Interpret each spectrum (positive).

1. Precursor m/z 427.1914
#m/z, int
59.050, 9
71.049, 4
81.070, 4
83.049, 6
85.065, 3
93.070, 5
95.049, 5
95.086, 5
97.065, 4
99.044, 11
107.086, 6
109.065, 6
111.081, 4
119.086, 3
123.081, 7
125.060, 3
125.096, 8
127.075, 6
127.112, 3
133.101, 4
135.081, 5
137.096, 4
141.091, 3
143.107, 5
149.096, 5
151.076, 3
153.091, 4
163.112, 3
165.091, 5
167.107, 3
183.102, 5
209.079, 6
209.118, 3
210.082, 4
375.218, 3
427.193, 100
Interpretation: Ranked ion formulas (unconfirmed): C28H27O4+ (score 0.51, explains 95%); C16H31N2O11+ (score 0.18, explains 95%); C23H32NaO4S+ (score 0.10, explains 100%). Under C28H27O4+: assigned ions: 209.118 C12H17O3+, 183.102 C10H15O3+, 167.107 C10H15O2+, 165.091 C10H13O2+, 163.112 C11H15O+, 153.091 C9H13O2+, 151.076 C9H11O2+, 149.096 C10H13O+, 143.107 C8H15O2+, 141.091 C8H13O2+, 137.096 C9H13O+, 135.081 C9H11O+, 133.101 C10H13+, 127.112 C8H15O+, 127.075 C7H11O2+, 125.096 C8H13O+, 125.060 C7H9O2+, 123.081 C8H11O+, 119.086 C9H11+, 111.081 C7H11O+, 109.065 C7H9O+, 107.086 C8H11+, 99.044 C5H7O2+, 97.065 C6H9O+, 95.086 C7H11+, 95.049 C6H7O+, 93.070 C7H9+, 85.065 C5H9O+, 83.049 C5H7O+, 81.070 C6H9+, 71.049 C4H7O+, 59.050 C3H7O+. tR 2.7 min.

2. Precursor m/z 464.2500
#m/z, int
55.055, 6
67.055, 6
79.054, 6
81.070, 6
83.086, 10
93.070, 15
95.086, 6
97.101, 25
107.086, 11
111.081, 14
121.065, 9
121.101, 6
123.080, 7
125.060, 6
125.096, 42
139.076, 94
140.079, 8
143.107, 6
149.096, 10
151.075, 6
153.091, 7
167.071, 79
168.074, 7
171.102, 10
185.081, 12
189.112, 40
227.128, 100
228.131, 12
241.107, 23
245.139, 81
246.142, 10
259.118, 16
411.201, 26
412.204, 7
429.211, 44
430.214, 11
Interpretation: Ion formula probably C21H38NO10+. tR 2.7 min.
Annotated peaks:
m/z 55.055 C4H7+
m/z 67.055 C5H7+
m/z 79.054 C6H7+
m/z 81.070 C6H9+
m/z 83.086 C6H11+
m/z 93.070 C7H9+
m/z 95.086 C7H11+
m/z 97.101 C7H13+
m/z 107.086 C8H11+
m/z 111.081 C7H11O+
m/z 121.065 C8H9O+
m/z 121.101 C9H13+
m/z 123.080 C8H11O+
m/z 125.060 C7H9O2+
m/z 125.096 C8H13O+
m/z 139.076 C8H11O2+
m/z 143.107 C8H15O2+
m/z 149.096 C10H13O+
m/z 151.075 C9H11O2+
m/z 153.091 C9H13O2+
m/z 167.071 C9H11O3+
m/z 171.102 C9H15O3+
m/z 185.081 C9H13O4+
m/z 189.112 C9H17O4+
m/z 227.128 C12H19O4+
m/z 241.107 C12H17O5+
m/z 245.139 C12H21O5+
m/z 259.118 C12H19O6+
m/z 411.201 C21H31O8+ loss of 2 H2O + NH3
m/z 429.211 C21H33O9+ loss of H2O + NH3

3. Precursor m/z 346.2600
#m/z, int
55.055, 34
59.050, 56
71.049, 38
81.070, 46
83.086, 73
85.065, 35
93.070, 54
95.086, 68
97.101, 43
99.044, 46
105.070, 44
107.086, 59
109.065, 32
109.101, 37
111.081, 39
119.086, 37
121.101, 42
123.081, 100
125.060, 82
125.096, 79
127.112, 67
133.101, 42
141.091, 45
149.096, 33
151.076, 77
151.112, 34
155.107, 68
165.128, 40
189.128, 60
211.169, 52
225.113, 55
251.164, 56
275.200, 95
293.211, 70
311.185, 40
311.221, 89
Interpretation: Likely formula C18H32O5 ([M+NH4]+, ion C18H36NO5+). (p = 0.79). tR 2.6 min.
Annotated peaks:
m/z 55.055 C4H7+
m/z 59.050 C3H7O+
m/z 71.049 C4H7O+
m/z 81.070 C6H9+
m/z 83.086 C6H11+
m/z 85.065 C5H9O+
m/z 93.070 C7H9+
m/z 95.086 C7H11+
m/z 97.101 C7H13+
m/z 99.044 C5H7O2+
m/z 105.070 C8H9+
m/z 107.086 C8H11+
m/z 109.065 C7H9O+
m/z 109.101 C8H13+
m/z 111.081 C7H11O+
m/z 119.086 C9H11+
m/z 121.101 C9H13+
m/z 123.081 C8H11O+
m/z 125.060 C7H9O2+
m/z 125.096 C8H13O+
m/z 127.112 C8H15O+
m/z 133.101 C10H13+
m/z 141.091 C8H13O2+
m/z 149.096 C10H13O+
m/z 151.076 C9H11O2+
m/z 151.112 C10H15O+
m/z 155.107 C9H15O2+
m/z 165.128 C11H17O+
m/z 189.128 C13H17O+
m/z 211.169 C13H23O2+
m/z 251.164 C15H23O3+ loss of C3H13NO2
m/z 275.200 C18H27O2+ loss of H9NO3
m/z 293.211 C18H29O3+ loss of 2 H2O + NH3
m/z 311.221 C18H31O4+ loss of H2O + NH3

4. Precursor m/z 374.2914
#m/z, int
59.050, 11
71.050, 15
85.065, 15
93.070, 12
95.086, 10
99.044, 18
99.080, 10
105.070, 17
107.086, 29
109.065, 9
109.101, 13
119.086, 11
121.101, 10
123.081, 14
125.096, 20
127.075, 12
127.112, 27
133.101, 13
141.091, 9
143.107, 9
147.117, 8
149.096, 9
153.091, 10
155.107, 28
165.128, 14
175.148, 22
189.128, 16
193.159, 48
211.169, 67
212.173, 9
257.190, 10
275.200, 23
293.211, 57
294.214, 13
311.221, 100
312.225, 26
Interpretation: Ion formula probably C20H40NO5+. This scan alone may not settle the call. (p = 0.85). tR 2.7 min.
Annotated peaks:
m/z 71.050 C4H7O+
m/z 85.065 C5H9O+
m/z 93.070 C7H9+
m/z 95.086 C7H11+
m/z 99.044 C5H7O2+
m/z 99.080 C6H11O+
m/z 105.070 C8H9+
m/z 107.086 C8H11+
m/z 109.065 C7H9O+
m/z 109.101 C8H13+
m/z 119.086 C9H11+
m/z 121.101 C9H13+
m/z 123.081 C8H11O+
m/z 125.096 C8H13O+
m/z 127.075 C7H11O2+
m/z 127.112 C8H15O+
m/z 133.101 C10H13+
m/z 141.091 C8H13O2+
m/z 143.107 C8H15O2+
m/z 147.117 C11H15+
m/z 149.096 C10H13O+
m/z 153.091 C9H13O2+
m/z 155.107 C9H15O2+
m/z 165.128 C11H17O+
m/z 175.148 C13H19+
m/z 189.128 C13H17O+
m/z 193.159 C13H21O+
m/z 211.169 C13H23O2+
m/z 257.190 C18H25O+
m/z 275.200 C18H27O2+ loss of C2H13NO3
m/z 293.211 C18H29O3+ loss of C2H11NO2
m/z 311.221 C18H31O4+ loss of C2H9NO

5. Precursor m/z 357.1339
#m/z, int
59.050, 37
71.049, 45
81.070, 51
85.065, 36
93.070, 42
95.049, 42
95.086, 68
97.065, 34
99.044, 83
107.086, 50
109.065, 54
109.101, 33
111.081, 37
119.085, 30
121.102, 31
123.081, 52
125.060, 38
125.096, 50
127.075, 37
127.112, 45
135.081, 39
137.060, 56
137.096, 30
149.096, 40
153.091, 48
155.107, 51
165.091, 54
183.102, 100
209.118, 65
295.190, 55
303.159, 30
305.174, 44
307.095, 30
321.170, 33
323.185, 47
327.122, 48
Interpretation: Likely formula C20H20O6 ([M+H]+, ion C20H21O6+). This scan alone may not settle the call. (p = 0.79). tR 2.7 min.
Annotated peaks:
m/z 59.050 C3H7O+
m/z 71.049 C4H7O+
m/z 81.070 C6H9+
m/z 85.065 C5H9O+
m/z 93.070 C7H9+
m/z 95.049 C6H7O+
m/z 95.086 C7H11+
m/z 97.065 C6H9O+
m/z 99.044 C5H7O2+
m/z 107.086 C8H11+
m/z 109.065 C7H9O+
m/z 109.101 C8H13+
m/z 111.081 C7H11O+
m/z 119.085 C9H11+
m/z 121.102 C9H13+
m/z 123.081 C8H11O+
m/z 125.060 C7H9O2+
m/z 125.096 C8H13O+
m/z 127.075 C7H11O2+
m/z 127.112 C8H15O+
m/z 135.081 C9H11O+
m/z 137.060 C8H9O2+
m/z 137.096 C9H13O+
m/z 149.096 C10H13O+
m/z 153.091 C9H13O2+
m/z 155.107 C9H15O2+
m/z 165.091 C10H13O2+
m/z 183.102 C10H15O3+
m/z 209.118 C12H17O3+
m/z 307.095 C19H15O4+ loss of CH6O2
m/z 327.122 C19H19O5+ loss of CH2O
Possible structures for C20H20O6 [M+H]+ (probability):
Balanophonin, COc1cc(C2Oc3c(OC)cc(C=CC=O)cc3C2CO)ccc1O (0.23)
other (0.77)

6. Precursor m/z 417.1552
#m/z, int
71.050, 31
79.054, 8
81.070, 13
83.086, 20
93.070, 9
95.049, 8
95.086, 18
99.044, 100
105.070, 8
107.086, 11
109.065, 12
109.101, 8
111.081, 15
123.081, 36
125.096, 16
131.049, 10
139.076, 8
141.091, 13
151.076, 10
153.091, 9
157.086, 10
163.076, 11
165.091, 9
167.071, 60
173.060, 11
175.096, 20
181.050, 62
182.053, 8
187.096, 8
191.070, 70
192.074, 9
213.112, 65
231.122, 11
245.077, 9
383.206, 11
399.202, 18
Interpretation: The ion is C22H25O8+. This scan alone may not settle the call. (p = 0.91). tR 2.7 min.
Annotated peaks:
m/z 71.050 C4H7O+
m/z 79.054 C6H7+
m/z 81.070 C6H9+
m/z 83.086 C6H11+
m/z 93.070 C7H9+
m/z 95.049 C6H7O+
m/z 95.086 C7H11+
m/z 99.044 C5H7O2+
m/z 105.070 C8H9+
m/z 107.086 C8H11+
m/z 109.065 C7H9O+
m/z 109.101 C8H13+
m/z 111.081 C7H11O+
m/z 123.081 C8H11O+
m/z 125.096 C8H13O+
m/z 131.049 C9H7O+
m/z 139.076 C8H11O2+
m/z 141.091 C8H13O2+
m/z 151.076 C9H11O2+
m/z 153.091 C9H13O2+
m/z 157.086 C8H13O3+
m/z 163.076 C10H11O2+
m/z 165.091 C10H13O2+
m/z 167.071 C9H11O3+
m/z 173.060 C11H9O2+
m/z 175.096 C8H15O4+
m/z 181.050 C9H9O4+
m/z 187.096 C9H15O4+
m/z 191.070 C11H11O3+
m/z 213.112 C11H17O4+
m/z 231.122 C11H19O5+

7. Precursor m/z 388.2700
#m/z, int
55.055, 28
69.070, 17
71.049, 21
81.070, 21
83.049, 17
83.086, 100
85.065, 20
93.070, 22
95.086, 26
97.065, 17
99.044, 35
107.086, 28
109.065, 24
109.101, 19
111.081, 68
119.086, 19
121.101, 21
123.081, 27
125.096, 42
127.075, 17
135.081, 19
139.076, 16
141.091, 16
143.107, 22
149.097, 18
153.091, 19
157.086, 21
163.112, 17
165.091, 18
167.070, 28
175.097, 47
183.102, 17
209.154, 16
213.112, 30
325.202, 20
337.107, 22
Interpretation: Ranked ion formulas (unconfirmed): C20H38NO6+ (score 0.78, explains 96%). Under C20H38NO6+: fragment formulas: 325.202 C18H29O5+, 213.112 C11H17O4+, 209.154 C13H21O2+, 183.102 C10H15O3+, 175.097 C8H15O4+, 167.070 C9H11O3+, 165.091 C10H13O2+, 163.112 C11H15O+, 157.086 C8H13O3+, 153.091 C9H13O2+, 149.097 C10H13O+, 143.107 C8H15O2+, 141.091 C8H13O2+, 139.076 C8H11O2+, 135.081 C9H11O+, 127.075 C7H11O2+, 125.096 C8H13O+, 123.081 C8H11O+, 121.101 C9H13+, 119.086 C9H11+, 111.081 C7H11O+, 109.101 C8H13+, 109.065 C7H9O+, 107.086 C8H11+, 99.044 C5H7O2+, 97.065 C6H9O+, 95.086 C7H11+, 93.070 C7H9+, 85.065 C5H9O+, 83.086 C6H11+, 83.049 C5H7O+, 81.070 C6H9+, 71.049 C4H7O+, 69.070 C5H9+, 55.055 C4H7+. tR 2.7 min.

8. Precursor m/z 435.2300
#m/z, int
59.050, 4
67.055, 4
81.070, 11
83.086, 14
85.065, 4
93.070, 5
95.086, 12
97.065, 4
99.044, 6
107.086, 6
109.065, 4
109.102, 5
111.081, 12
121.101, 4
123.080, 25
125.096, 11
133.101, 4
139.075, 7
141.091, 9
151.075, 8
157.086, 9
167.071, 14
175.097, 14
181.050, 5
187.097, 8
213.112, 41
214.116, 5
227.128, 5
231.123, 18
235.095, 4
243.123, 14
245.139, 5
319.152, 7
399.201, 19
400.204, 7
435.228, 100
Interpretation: Ion formula probably C26H36KO3+. Another ion of the same compound would help confirm this. (p = 0.88). tR 2.7 min.
Annotated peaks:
m/z 59.050 C3H7O+
m/z 67.055 C5H7+
m/z 81.070 C6H9+
m/z 83.086 C6H11+
m/z 85.065 C5H9O+
m/z 93.070 C7H9+
m/z 95.086 C7H11+
m/z 97.065 C6H9O+
m/z 99.044 C5H7O2+
m/z 107.086 C8H11+
m/z 109.065 C7H9O+
m/z 109.102 C8H13+
m/z 111.081 C7H11O+
m/z 121.101 C9H13+
m/z 123.080 C8H11O+
m/z 125.096 C8H13O+
m/z 133.101 C10H13+
m/z 139.075 C8H11O2+
m/z 141.091 C8H13O2+
m/z 151.075 C9H11O2+
m/z 157.086 C8H13O3+
m/z 167.071 C9H11O3+
m/z 435.228 C26H36KO3+ (precursor)

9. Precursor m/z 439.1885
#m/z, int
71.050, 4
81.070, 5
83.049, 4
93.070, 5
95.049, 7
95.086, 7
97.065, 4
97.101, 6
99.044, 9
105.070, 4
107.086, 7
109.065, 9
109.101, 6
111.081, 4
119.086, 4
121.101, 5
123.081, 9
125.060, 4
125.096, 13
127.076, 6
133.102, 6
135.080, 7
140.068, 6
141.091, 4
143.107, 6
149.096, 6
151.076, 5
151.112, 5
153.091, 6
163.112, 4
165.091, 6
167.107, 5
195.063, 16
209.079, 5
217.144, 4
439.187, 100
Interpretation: Ranked ion formulas (unconfirmed): C27H28NaO4+ (score 0.12, explains 96%). Small ions: 151.112 C10H15O+, 149.096 C10H13O+, 141.091 C8H13O2+, 133.102 C10H13+, 127.076 C7H11O2+, 125.060 C7H9O2+, 123.081 C8H11O+, 121.101 C9H13+, 119.086 C9H11+, 111.081 C7H11O+, 109.101 C8H13+, 109.065 C7H9O+, 107.086 C8H11+, 105.070 C8H9+, 97.101 C7H13+, 97.065 C6H9O+, 95.086 C7H11+, 93.070 C7H9+, 83.049 C5H7O+, 81.070 C6H9+, 71.050 C4H7O+. tR 2.7 min.

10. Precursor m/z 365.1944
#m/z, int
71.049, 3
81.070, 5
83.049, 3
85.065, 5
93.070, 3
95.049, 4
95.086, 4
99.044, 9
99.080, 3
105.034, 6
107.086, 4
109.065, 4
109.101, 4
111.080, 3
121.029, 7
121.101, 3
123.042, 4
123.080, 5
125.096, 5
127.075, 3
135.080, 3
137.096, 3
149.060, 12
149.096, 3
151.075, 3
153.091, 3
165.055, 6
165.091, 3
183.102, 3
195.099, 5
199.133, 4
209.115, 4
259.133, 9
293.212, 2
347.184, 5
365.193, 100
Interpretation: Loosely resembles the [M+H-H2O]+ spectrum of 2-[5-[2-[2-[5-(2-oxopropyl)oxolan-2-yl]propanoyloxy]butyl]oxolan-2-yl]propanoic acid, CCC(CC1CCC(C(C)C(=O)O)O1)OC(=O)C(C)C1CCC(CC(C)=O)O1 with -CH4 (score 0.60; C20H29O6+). Ranked ion formulas (unconfirmed): C18H30NaO6+ (score 0.31, explains 100%). Precursor loses H2O to 347.184. Small ions: 149.096 C10H13O+, 125.096 C8H13O+, 121.101 C9H13+, 109.101 C8H13+, 107.086 C8H11+, 95.086 C7H11+, 93.070 C7H9+, 85.065 C5H9O+, 83.049 C5H7O+, 81.070 C6H9+, 71.049 C4H7O+. tR 2.7 min.

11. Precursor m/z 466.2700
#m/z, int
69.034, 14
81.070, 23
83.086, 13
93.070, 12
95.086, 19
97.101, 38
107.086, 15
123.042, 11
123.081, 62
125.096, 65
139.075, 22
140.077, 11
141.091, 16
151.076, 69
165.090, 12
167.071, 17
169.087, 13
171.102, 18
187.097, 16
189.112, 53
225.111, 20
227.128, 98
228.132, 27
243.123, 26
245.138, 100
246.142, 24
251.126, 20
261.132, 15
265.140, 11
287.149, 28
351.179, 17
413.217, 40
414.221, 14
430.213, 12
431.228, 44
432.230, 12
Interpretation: Small ions: 141.091 C8H13O2+, 107.086 C8H11+, 97.101 C7H13+, 95.086 C7H11+, 93.070 C7H9+, 83.086 C6H11+, 81.070 C6H9+, 69.034 C4H5O+. tR 2.7 min.

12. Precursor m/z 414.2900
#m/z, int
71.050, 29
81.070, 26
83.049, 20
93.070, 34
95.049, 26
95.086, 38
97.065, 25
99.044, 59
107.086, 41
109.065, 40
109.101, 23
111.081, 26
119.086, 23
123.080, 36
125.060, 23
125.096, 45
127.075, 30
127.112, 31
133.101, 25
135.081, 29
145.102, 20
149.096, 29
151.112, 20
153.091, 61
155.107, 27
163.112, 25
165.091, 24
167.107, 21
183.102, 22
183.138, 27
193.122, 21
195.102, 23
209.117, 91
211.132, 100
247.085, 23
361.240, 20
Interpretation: Small ions: 155.107 C9H15O2+, 149.096 C10H13O+, 145.102 C11H13+, 133.101 C10H13+, 127.112 C8H15O+, 125.060 C7H9O2+, 119.086 C9H11+, 111.081 C7H11O+, 109.101 C8H13+, 109.065 C7H9O+, 107.086 C8H11+, 97.065 C6H9O+, 95.086 C7H11+, 93.070 C7H9+, 83.049 C5H7O+, 81.070 C6H9+, 71.050 C4H7O+. tR 2.7 min.

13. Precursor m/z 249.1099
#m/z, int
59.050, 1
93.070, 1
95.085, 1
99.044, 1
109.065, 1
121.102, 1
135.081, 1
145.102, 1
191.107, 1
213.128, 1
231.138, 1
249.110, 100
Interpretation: Ion formula probably C12H18NaO4+. (p = 0.73). tR 2.6 min.
Annotated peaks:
m/z 59.050 C3H7O+
m/z 93.070 C7H9+
m/z 95.085 C7H11+
m/z 99.044 C5H7O2+
m/z 109.065 C7H9O+
m/z 121.102 C9H13+
m/z 135.081 C9H11O+
m/z 145.102 C11H13+
m/z 191.107 C12H15O2+ loss of H3NaO2
m/z 249.110 C12H18NaO4+ (precursor)
Possible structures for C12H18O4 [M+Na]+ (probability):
COC(=O)C1(CCC(C)=O)CCC(C)C1=O (0.12)
CC(=O)OC1C=C(C)CC2C1OOC2(C)C (0.05)
C=C(COC(C)=O)C1OC(=O)C(C)CC1C (0.04)
other (0.79)

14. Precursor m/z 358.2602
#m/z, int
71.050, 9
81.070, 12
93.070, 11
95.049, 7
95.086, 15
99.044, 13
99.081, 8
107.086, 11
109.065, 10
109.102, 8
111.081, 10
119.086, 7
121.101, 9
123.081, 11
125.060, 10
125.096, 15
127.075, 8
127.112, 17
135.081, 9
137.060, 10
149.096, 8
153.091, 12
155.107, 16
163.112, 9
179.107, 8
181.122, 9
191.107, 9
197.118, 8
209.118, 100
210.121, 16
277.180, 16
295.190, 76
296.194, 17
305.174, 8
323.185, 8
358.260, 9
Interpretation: Ion formula probably C19H36NO5+. (p = 0.64). tR 2.7 min.
Annotated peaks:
m/z 71.050 C4H7O+
m/z 81.070 C6H9+
m/z 93.070 C7H9+
m/z 95.049 C6H7O+
m/z 95.086 C7H11+
m/z 99.044 C5H7O2+
m/z 99.081 C6H11O+
m/z 107.086 C8H11+
m/z 109.065 C7H9O+
m/z 109.102 C8H13+
m/z 111.081 C7H11O+
m/z 119.086 C9H11+
m/z 121.101 C9H13+
m/z 123.081 C8H11O+
m/z 125.060 C7H9O2+
m/z 125.096 C8H13O+
m/z 127.075 C7H11O2+
m/z 127.112 C8H15O+
m/z 135.081 C9H11O+
m/z 137.060 C8H9O2+
m/z 149.096 C10H13O+
m/z 153.091 C9H13O2+
m/z 155.107 C9H15O2+
m/z 163.112 C11H15O+
m/z 179.107 C11H15O2+
m/z 181.122 C11H17O2+
m/z 191.107 C12H15O2+
m/z 197.118 C11H17O3+
m/z 277.180 C17H25O3+ loss of C2H11NO2
m/z 295.190 C17H27O4+ loss of C2H9NO
m/z 358.260 C19H36NO5+ (precursor)

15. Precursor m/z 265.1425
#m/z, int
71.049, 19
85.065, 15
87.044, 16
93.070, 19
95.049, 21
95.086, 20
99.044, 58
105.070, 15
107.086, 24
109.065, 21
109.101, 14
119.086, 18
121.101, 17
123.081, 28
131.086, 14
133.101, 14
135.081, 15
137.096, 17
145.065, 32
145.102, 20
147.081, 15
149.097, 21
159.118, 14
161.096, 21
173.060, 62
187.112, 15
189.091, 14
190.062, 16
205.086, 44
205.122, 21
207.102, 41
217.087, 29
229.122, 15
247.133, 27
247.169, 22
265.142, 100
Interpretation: The ion is C15H21O4+. This scan alone may not settle the call. (p = 0.97). tR 2.7 min.
Annotated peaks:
m/z 71.049 C4H7O+
m/z 85.065 C5H9O+
m/z 87.044 C4H7O2+
m/z 93.070 C7H9+
m/z 95.049 C6H7O+
m/z 95.086 C7H11+
m/z 99.044 C5H7O2+
m/z 105.070 C8H9+
m/z 107.086 C8H11+
m/z 109.065 C7H9O+
m/z 109.101 C8H13+
m/z 119.086 C9H11+
m/z 121.101 C9H13+
m/z 123.081 C8H11O+
m/z 131.086 C10H11+
m/z 133.101 C10H13+
m/z 135.081 C9H11O+
m/z 137.096 C9H13O+
m/z 145.065 C10H9O+
m/z 145.102 C11H13+
m/z 147.081 C10H11O+
m/z 149.097 C10H13O+
m/z 159.118 C12H15+
m/z 161.096 C11H13O+
m/z 187.112 C13H15O+ loss of C2H6O3
m/z 189.091 C12H13O2+ loss of C3H8O2
m/z 190.062 C11H10O3+•
m/z 205.086 C12H13O3+ loss of C3H8O
m/z 205.122 C13H17O2+ loss of C2H4O2
m/z 207.102 C12H15O3+ loss of C3H6O
m/z 217.087 C13H13O3+ loss of C2H8O
m/z 229.122 C15H17O2+ loss of 2 H2O
m/z 247.133 C15H19O3+ loss of H2O
m/z 265.142 C15H21O4+ (precursor)

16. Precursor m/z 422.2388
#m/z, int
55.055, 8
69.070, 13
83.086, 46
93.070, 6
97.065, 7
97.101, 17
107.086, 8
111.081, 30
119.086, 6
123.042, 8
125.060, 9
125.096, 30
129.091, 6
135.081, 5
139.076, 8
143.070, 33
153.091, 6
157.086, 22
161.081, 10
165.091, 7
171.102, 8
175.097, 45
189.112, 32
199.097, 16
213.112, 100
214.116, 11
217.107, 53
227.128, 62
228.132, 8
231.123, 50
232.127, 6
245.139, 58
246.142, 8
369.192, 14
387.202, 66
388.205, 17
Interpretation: Ion formula probably C19H36NO9+. tR 2.7 min.
Annotated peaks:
m/z 55.055 C4H7+
m/z 69.070 C5H9+
m/z 83.086 C6H11+
m/z 93.070 C7H9+
m/z 97.065 C6H9O+
m/z 97.101 C7H13+
m/z 107.086 C8H11+
m/z 111.081 C7H11O+
m/z 119.086 C9H11+
m/z 125.060 C7H9O2+
m/z 125.096 C8H13O+
m/z 129.091 C7H13O2+
m/z 135.081 C9H11O+
m/z 139.076 C8H11O2+
m/z 143.070 C7H11O3+
m/z 153.091 C9H13O2+
m/z 157.086 C8H13O3+
m/z 161.081 C7H13O4+
m/z 165.091 C10H13O2+
m/z 171.102 C9H15O3+
m/z 175.097 C8H15O4+
m/z 189.112 C9H17O4+
m/z 199.097 C10H15O4+
m/z 213.112 C11H17O4+
m/z 217.107 C10H17O5+
m/z 227.128 C12H19O4+
m/z 231.123 C11H19O5+
m/z 245.139 C12H21O5+
m/z 369.192 C19H29O7+ loss of 2 H2O + NH3
m/z 387.202 C19H31O8+ loss of H2O + NH3

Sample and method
Organism: Homo sapiens
Mass spectrometer: Q Exactive
Material: arm skin swab
Extract: ethanol-water (9:1)
Method: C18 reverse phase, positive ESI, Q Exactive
Time: day 0
Tags: SEED, untargeted metabolomics, fecal
MassIVE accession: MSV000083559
